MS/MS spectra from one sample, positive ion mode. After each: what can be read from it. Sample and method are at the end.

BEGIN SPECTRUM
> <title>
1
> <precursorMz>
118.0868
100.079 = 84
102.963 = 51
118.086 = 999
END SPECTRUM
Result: Best ion formula, uncertain: C5H12NO2+. Elutes at 427 s.

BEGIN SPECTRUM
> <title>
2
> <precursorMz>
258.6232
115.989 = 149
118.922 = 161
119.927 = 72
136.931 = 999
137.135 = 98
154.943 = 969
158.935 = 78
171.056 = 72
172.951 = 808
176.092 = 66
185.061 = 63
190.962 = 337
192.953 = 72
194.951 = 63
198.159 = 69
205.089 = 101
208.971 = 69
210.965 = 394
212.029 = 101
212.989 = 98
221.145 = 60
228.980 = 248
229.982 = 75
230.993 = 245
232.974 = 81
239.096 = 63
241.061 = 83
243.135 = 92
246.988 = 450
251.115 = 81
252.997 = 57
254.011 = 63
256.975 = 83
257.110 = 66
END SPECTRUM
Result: Reads as inorganic or metal-containing ion. Estimated probability 0.80. Elutes at 427 s.

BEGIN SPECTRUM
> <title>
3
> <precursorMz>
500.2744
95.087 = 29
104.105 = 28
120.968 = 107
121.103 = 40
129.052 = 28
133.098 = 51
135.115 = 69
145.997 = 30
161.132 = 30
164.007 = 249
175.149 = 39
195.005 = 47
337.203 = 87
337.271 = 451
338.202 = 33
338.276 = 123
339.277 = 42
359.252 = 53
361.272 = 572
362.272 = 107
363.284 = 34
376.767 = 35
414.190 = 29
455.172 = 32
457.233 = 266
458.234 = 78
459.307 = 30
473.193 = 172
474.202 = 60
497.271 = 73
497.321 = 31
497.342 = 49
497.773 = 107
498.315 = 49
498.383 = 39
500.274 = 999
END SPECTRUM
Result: Tentatively the lipid LPE 18:2 (C23H44NO7P, [M+Na]+). This scan alone may not settle the call. Estimated probability 0.65. Elutes at 428 s.
Peaks:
500.274: C23H44NNaO7P+ precursor
457.233: C21H39NaO7P+ (loss of C2H5N)
361.272: C21H38NaO3+ (loss of C2H6NO4P)
337.271: C19H38NaO3+ (loss of C4H6NO4P)
161.132: C12H17+
129.052: C4H10NaO3+
120.968: C2H2O4P+

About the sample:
Organism or sample type: Mus musculus
Mass spectrometer: maXis
Study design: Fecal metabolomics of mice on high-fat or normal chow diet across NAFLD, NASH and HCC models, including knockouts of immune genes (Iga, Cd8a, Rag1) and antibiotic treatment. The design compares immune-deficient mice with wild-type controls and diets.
Antibiotics: none
Time: 11 months
Health: SI, NASH, obese
Method: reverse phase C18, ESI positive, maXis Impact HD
Material: feces
Strain: C57Bl/6
Treatment: high-fat diet
Extract: ethanol-water (9:1)
Study: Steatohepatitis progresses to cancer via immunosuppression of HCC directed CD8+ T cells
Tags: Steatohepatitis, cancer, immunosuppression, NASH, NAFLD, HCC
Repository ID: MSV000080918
